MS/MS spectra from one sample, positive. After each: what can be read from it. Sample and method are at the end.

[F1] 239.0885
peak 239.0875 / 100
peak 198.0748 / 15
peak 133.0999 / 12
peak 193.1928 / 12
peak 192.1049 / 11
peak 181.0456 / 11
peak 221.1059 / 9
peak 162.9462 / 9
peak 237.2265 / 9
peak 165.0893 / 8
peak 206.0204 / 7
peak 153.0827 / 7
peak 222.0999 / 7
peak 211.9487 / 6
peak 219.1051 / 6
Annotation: Composition C10H16NaO5+; not identified further. This ion alone may not settle the call. Eluted at 159 s.

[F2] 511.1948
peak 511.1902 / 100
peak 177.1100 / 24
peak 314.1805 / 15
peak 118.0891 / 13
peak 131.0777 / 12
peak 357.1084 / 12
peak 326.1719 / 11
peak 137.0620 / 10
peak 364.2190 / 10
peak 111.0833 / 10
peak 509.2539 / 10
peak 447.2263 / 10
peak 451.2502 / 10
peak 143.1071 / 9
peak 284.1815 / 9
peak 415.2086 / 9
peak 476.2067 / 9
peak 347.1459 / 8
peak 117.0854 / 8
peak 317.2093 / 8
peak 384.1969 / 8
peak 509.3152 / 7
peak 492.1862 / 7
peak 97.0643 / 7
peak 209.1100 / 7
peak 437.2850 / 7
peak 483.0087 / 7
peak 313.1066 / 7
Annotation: Small ions: 143.1071 C8H15O2+. No formula scored well. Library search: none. Eluted at 237 s.

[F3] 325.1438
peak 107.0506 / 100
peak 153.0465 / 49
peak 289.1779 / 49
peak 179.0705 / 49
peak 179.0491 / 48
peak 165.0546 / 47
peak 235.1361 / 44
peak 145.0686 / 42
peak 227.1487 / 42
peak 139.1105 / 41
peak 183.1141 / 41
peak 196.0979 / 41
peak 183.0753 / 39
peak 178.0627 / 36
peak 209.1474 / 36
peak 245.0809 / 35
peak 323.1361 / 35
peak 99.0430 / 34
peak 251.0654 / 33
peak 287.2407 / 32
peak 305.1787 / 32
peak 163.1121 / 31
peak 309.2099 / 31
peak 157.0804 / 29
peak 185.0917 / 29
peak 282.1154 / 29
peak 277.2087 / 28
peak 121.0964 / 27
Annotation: Small ions: 163.1121 C11H15O+, 121.0964 C4H13N2O2+. No formula scored well. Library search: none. Eluted at 242 s.

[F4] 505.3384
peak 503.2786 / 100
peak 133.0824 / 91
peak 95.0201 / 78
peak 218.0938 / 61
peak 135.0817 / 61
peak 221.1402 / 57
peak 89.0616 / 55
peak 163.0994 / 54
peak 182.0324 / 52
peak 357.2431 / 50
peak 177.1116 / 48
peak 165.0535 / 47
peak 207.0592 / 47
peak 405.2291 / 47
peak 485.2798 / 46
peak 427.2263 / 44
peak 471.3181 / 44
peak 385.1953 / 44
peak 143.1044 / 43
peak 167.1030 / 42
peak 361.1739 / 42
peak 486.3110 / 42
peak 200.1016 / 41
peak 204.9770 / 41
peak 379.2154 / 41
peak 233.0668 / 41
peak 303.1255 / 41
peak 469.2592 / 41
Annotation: Tentative composition C24H50NaO9+. This ion alone may not settle the call. Eluted at 265 s.

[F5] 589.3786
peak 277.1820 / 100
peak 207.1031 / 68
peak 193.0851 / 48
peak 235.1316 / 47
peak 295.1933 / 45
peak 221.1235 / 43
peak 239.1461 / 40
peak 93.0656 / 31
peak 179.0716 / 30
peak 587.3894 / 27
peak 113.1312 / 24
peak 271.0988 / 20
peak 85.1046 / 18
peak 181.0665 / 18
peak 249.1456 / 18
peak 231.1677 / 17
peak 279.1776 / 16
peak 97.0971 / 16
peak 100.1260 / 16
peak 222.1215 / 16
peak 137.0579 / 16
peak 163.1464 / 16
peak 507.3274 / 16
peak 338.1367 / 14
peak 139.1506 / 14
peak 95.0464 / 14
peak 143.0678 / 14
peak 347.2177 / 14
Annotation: Composition C28H61O8S2+; not identified further. This scan alone may not settle the call. Eluted at 289 s.
Peaks:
295.1933 C14H31O4S+
277.1820 C14H29O3S+
271.0988 C13H19O4S+
239.1461 C14H23OS+
235.1316 C14H19O3+
207.1031 C9H19O3S+
193.0851 C11H13O3+
181.0665 C10H13OS+
179.0716 C7H15O3S+
163.1464 C12H19+
113.1312 C8H17+

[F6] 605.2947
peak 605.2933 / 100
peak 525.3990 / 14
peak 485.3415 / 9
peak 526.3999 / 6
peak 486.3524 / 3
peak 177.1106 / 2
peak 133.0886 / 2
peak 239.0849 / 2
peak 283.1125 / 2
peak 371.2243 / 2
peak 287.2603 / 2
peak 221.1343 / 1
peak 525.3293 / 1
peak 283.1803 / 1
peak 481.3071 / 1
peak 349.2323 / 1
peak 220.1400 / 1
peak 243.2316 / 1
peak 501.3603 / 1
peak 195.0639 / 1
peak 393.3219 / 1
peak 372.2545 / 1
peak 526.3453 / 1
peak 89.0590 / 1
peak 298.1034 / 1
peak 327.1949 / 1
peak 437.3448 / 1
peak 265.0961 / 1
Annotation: Tentative composition C33H41N4O7+. The call may need more than this one scan. Eluted at 345 s.

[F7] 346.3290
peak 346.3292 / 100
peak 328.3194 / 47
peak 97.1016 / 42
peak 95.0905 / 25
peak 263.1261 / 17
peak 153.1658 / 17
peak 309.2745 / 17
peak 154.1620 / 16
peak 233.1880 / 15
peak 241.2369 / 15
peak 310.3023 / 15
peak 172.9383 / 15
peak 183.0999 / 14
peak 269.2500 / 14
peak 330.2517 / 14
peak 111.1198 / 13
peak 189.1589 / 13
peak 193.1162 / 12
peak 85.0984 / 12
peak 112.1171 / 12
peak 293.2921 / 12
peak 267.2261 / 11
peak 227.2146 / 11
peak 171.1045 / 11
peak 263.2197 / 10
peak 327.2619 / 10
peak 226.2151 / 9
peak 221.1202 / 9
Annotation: Tentative composition C20H44NO3+. This scan alone may not settle the call. Much of the strong signal is not assigned to this ion. Eluted at 361 s.

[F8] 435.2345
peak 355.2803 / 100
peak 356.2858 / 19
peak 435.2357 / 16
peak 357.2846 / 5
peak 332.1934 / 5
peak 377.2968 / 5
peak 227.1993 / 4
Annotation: C19H40NaO7S+; most likely C19H40O7S as [M+Na]+. No structure assigned. Class: Organic sulfuric acids and derivatives. Eluted at 376 s.
Candidates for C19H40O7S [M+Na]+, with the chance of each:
2-[2-(2-tridecoxyethoxy)ethoxy]ethyl hydrogen sulfate, CCCCCCCCCCCCCOCCOCCOCCOS(=O)(=O)O (40%)
something else (60%)
Peaks:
435.2357 C19H40NaO7S+ precursor
355.2803 C19H40NaO4+ (SO3 lost)
227.1993 C14H27O2+

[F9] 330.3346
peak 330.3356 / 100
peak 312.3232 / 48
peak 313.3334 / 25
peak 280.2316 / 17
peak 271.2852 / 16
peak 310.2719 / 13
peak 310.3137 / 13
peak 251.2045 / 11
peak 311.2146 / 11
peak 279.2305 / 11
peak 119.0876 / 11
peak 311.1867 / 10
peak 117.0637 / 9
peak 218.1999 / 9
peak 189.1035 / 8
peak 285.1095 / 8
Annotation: Tentative composition C20H44NO2+. Eluted at 384 s.

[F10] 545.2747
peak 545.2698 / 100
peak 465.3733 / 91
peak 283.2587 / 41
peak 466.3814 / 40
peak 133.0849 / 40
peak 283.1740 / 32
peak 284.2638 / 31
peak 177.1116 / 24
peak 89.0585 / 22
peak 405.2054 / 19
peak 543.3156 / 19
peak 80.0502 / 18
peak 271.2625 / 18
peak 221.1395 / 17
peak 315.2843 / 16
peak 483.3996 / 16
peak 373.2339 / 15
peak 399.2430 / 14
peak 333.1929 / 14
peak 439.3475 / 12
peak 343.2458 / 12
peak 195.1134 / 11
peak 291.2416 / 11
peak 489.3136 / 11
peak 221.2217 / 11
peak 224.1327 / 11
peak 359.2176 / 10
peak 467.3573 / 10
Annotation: Small ions: 89.0585 C4H9O2+, 80.0502 C5H6N+. No formula scored well. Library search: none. Eluted at 393 s.

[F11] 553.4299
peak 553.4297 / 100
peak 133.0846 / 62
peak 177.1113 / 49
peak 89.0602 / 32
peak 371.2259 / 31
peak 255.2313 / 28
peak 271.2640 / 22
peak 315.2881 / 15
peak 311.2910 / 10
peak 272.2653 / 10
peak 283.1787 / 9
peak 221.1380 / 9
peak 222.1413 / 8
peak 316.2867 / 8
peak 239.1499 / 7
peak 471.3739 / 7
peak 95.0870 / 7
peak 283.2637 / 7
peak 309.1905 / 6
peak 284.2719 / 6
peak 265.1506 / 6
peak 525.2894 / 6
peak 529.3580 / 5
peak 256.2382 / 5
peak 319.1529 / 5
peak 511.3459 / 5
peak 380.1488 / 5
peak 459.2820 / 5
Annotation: C29H61O9+; most likely C29H60O9 as [M+H]+. No structure assigned. Class: Organooxygen compounds. Eluted at 421 s.
Candidates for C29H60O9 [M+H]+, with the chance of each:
CCCCCCCCCCCCCOCCOCCOCCOCCOCCOCCOCCOCCO (23%)
something else (77%)
Peaks:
553.4297 C29H61O9+ precursor
371.2259 C16H35O9+
315.2881 C19H39O3+
309.1905 C14H29O7+
283.2637 C18H35O2+
271.2640 C17H35O2+
255.2313 C16H31O2+
239.1499 C10H23O6+
221.1380 C10H21O5+
177.1113 C8H17O4+
133.0846 C6H13O3+
89.0602 C4H9O2+

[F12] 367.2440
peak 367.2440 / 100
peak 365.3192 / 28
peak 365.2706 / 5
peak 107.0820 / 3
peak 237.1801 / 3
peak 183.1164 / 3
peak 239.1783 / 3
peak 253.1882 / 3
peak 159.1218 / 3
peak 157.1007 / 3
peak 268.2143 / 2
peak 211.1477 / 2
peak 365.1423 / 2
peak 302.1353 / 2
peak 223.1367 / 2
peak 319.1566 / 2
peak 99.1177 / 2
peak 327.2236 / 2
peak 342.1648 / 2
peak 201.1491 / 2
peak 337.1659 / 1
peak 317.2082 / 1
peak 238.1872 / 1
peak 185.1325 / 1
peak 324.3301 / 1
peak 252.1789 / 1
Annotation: Composition C19H36NaO5+; not identified further. This ion alone may not settle the call. Eluted at 423 s.

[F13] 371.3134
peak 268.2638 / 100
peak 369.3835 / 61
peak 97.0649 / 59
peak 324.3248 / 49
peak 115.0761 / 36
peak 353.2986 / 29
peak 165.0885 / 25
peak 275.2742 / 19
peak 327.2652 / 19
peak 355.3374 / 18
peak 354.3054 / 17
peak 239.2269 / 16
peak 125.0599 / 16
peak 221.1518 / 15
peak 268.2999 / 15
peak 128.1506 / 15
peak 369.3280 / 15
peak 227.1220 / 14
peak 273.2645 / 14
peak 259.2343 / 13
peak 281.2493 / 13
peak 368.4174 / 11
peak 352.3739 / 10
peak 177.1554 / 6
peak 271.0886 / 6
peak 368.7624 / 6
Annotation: Tentative composition C22H43O4+. This scan alone may not settle the call. Much of the strong signal is not assigned to this ion. Eluted at 431 s.

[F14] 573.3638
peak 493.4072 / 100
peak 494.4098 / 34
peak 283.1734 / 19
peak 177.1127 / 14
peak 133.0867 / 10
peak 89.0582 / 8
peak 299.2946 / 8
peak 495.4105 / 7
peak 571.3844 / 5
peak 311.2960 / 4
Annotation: Mass differences fit SO3 to 493.4072. Small ions: 89.0582 C4H9O2+. No formula scored well. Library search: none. Eluted at 451 s.

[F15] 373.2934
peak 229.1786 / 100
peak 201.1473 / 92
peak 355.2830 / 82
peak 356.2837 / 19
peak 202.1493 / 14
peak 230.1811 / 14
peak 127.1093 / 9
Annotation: Tentative composition C21H41O5+. Eluted at 458 s.
Peaks:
355.2830 C21H39O4+ (H2O lost)
229.1786 C13H25O3+
201.1473 C11H21O3+

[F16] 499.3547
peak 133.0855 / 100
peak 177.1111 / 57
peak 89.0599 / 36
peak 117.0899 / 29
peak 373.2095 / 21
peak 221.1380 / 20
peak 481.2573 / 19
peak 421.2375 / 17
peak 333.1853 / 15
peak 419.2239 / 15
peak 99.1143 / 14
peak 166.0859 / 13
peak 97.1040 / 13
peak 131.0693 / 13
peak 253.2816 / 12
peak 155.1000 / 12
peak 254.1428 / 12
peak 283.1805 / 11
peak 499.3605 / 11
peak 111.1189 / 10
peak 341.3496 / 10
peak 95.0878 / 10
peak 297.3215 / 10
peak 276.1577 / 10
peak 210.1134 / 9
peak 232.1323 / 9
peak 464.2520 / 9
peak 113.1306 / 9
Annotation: Small ions: 89.0599 C4H9O2+. No formula scored well. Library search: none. Eluted at 502 s.

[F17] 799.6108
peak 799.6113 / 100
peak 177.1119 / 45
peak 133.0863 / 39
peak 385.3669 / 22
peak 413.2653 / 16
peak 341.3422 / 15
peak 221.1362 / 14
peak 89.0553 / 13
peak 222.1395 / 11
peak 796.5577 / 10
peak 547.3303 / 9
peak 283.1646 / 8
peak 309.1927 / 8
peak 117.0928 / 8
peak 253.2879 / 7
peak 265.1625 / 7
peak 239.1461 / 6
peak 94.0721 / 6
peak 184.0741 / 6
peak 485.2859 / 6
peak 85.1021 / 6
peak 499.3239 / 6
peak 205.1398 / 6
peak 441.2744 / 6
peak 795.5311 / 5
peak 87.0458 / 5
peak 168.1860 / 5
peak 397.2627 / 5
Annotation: Tentative composition C42H87O13+. Eluted at 508 s.
Candidates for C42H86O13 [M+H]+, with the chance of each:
CCCCCCCCCCCCCCCCCCOCCOCCOCCOCCOCCOCCOCCOCCOCCOCCOCCOCCO (14%)
something else (86%)
Peaks:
799.6113 C42H87O13+ precursor
547.3303 C24H51O13+
413.2653 C26H37O4+
385.3669 C24H49O3+
341.3422 C22H45O2+
265.1625 C12H25O6+
253.2879 C18H37+
221.1362 C10H21O5+
177.1119 C8H17O4+
133.0863 C6H13O3+
85.1021 C6H13+

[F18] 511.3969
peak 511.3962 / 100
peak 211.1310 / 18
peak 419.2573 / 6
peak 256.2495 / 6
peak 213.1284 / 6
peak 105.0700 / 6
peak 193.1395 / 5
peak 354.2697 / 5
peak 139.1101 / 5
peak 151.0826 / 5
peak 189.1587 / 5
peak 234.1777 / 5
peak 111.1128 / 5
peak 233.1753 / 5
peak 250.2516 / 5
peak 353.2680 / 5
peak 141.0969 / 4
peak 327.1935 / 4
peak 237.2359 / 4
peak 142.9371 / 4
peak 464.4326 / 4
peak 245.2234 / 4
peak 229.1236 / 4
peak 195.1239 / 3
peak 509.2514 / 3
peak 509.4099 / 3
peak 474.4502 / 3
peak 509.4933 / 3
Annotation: Small ions: 105.0700 C8H9+. No formula scored well. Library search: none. Eluted at 530 s.

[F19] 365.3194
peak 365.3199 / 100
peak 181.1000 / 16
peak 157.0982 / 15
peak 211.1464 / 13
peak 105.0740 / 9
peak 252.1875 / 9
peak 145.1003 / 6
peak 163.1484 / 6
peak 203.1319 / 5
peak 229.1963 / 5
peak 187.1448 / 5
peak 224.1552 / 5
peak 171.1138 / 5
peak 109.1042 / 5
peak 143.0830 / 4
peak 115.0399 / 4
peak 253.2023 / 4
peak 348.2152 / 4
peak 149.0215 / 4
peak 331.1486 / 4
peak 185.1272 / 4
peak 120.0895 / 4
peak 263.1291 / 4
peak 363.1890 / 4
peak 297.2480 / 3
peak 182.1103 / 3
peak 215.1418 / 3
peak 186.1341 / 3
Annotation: Tentative composition C27H41+. This scan alone may not settle the call. Eluted at 540 s.

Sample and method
Species: Homo sapiens
Mass spectrometer: maXis
Study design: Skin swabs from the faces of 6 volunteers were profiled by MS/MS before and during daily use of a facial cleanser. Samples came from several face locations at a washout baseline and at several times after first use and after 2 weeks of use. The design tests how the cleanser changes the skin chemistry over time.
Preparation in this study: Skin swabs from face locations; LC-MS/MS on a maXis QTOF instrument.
Treatment: Colgate facial cleanser
Time: day 14, 84 hours after use
Material: facial skin swab
Data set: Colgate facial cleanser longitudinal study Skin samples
